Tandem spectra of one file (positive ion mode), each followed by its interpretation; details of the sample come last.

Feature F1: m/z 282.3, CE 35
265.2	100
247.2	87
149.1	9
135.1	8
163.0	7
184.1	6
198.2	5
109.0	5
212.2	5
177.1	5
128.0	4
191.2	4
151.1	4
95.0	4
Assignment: Best ion formula, uncertain: C18H36NO+. The call may need more than this one scan. RT 98.8 min.

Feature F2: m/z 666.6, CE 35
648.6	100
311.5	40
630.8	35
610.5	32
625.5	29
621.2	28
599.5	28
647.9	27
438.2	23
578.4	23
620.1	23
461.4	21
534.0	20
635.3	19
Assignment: Best ion formula, uncertain: C41H80NO5+. The call may need more than this one scan. RT 98.8 min.

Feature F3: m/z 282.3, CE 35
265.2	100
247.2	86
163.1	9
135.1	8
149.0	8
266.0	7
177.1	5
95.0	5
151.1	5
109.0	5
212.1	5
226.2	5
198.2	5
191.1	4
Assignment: Best ion formula, uncertain: C18H36NO+. The call may need more than this one scan. RT 98.8 min.

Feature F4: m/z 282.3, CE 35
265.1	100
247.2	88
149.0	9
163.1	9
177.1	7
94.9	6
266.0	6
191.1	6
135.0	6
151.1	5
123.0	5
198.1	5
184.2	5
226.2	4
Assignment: Best ion formula, uncertain: C18H36NO+. The call may need more than this one scan. RT 99.2 min.

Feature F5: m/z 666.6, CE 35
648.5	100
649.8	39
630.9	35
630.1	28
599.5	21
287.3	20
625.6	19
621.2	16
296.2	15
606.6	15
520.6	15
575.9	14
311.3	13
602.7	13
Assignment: Best ion formula, uncertain: C41H80NO5+. The call may need more than this one scan. RT 99.3 min.

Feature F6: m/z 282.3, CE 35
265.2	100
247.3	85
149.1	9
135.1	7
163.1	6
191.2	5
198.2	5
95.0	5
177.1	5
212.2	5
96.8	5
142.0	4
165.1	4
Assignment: Best ion formula, uncertain: C18H36NO+. The call may need more than this one scan. RT 99.3 min.

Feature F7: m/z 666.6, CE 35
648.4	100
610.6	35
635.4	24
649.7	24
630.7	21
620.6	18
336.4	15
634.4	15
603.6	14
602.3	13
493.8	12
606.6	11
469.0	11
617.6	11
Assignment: Best ion formula, uncertain: C41H80NO5+. The call may need more than this one scan. RT 99.3 min.

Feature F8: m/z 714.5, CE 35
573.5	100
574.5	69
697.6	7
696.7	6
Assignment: Best ion formula, uncertain: C39H73NO8P+. The call may need more than this one scan. RT 99.5 min.

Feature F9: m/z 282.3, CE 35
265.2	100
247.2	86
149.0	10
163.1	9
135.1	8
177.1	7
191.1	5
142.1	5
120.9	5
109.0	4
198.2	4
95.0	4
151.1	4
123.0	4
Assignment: Best ion formula, uncertain: C18H36NO+. The call may need more than this one scan. RT 99.7 min.

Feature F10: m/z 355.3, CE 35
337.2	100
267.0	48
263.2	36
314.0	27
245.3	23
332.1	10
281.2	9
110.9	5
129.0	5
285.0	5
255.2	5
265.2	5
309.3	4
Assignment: Best ion formula, uncertain: C21H39O4+. The call may need more than this one scan. RT 99.7 min.

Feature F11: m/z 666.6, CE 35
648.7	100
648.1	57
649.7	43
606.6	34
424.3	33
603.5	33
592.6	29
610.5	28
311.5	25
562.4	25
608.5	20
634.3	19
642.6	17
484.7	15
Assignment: Best ion formula, uncertain: C41H80NO5+. The call may need more than this one scan. RT 99.7 min.

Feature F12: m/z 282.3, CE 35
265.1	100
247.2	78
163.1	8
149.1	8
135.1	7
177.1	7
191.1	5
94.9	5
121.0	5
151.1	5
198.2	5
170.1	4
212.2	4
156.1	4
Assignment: Best ion formula, uncertain: C18H36NO+. The call may need more than this one scan. RT 99.7 min.

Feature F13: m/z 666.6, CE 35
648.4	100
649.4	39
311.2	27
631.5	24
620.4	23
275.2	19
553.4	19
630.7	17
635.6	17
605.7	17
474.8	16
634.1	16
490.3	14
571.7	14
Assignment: Best ion formula, uncertain: C41H80NO5+. The call may need more than this one scan. RT 99.8 min.

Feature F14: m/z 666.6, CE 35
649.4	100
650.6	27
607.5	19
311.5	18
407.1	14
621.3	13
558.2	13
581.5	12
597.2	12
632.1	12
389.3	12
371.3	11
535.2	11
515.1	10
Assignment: Best ion formula, uncertain: C41H80NO5+. The call may need more than this one scan. RT 99.8 min.

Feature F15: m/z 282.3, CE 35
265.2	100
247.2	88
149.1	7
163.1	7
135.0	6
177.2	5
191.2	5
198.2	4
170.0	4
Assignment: Best ion formula, uncertain: C18H36NO+. The call may need more than this one scan. RT 99.8 min.

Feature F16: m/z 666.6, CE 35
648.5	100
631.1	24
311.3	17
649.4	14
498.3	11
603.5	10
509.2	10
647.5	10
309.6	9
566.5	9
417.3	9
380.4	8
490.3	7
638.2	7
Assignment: Best ion formula, uncertain: C41H80NO5+. The call may need more than this one scan. RT 100.1 min.

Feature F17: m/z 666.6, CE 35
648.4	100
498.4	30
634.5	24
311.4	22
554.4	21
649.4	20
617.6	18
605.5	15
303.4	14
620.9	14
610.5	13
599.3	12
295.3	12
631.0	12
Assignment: Best ion formula, uncertain: C41H80NO5+. The call may need more than this one scan. RT 100.2 min.

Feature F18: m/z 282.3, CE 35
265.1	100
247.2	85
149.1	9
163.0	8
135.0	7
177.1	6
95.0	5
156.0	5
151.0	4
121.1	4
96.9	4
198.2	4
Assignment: Best ion formula, uncertain: C18H36NO+. The call may need more than this one scan. RT 100.3 min.

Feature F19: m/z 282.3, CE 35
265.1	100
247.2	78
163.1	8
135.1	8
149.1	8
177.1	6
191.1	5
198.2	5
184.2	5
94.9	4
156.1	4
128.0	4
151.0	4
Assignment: Best ion formula, uncertain: C18H36NO+. The call may need more than this one scan. RT 100.4 min.

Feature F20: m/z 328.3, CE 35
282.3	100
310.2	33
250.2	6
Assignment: Best ion formula, uncertain: C19H38NO3+. The call may need more than this one scan. RT 100.5 min.

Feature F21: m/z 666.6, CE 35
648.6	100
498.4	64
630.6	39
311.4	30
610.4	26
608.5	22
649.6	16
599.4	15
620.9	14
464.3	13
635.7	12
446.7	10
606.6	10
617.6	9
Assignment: Best ion formula, uncertain: C41H80NO5+. The call may need more than this one scan. RT 100.6 min.

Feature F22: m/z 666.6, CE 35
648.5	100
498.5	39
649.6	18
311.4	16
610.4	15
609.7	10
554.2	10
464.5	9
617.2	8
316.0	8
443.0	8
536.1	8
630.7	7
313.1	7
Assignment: Best ion formula, uncertain: C41H80NO5+. The call may need more than this one scan. RT 100.6 min.

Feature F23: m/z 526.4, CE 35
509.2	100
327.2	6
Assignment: Best ion formula, uncertain: C27H60NO8+. The call may need more than this one scan. RT 100.6 min.

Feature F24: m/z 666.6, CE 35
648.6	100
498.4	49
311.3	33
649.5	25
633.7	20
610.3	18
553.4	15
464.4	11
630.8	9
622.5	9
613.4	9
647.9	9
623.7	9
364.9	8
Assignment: Best ion formula, uncertain: C41H80NO5+. The call may need more than this one scan. RT 100.7 min.

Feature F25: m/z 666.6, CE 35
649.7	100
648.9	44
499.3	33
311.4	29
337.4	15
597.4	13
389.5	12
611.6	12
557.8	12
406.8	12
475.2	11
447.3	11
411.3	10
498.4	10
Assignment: Best ion formula, uncertain: C41H80NO5+. The call may need more than this one scan. RT 100.8 min.

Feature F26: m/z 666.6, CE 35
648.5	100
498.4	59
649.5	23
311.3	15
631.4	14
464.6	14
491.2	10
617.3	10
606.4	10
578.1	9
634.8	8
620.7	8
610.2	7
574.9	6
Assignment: Best ion formula, uncertain: C41H80NO5+. The call may need more than this one scan. RT 101.1 min.

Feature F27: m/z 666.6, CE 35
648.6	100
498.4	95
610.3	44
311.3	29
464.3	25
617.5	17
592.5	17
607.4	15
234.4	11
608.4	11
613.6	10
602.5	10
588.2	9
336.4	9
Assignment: Best ion formula, uncertain: C41H80NO5+. The call may need more than this one scan. RT 101.1 min.

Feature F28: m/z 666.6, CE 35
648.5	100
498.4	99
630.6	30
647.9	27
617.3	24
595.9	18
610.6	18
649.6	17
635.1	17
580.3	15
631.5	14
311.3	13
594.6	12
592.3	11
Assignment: Best ion formula, uncertain: C41H80NO5+. The call may need more than this one scan. RT 101.2 min.

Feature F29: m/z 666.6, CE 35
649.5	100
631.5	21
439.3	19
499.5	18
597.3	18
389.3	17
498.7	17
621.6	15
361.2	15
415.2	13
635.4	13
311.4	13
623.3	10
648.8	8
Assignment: Best ion formula, uncertain: C41H80NO5+. The call may need more than this one scan. RT 101.2 min.

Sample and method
Listed for the study as a whole: Daucus carota, Capsicum annuum, Malus pumila, Brassica oleracea var. italica
MS platform: LTQ-FT (Thermo Fisher Scientific)
Sample metadata: tissue: peeled fruit; organism: Citrus sinensis; isolate: KDRI2022_SE62_KP011
Data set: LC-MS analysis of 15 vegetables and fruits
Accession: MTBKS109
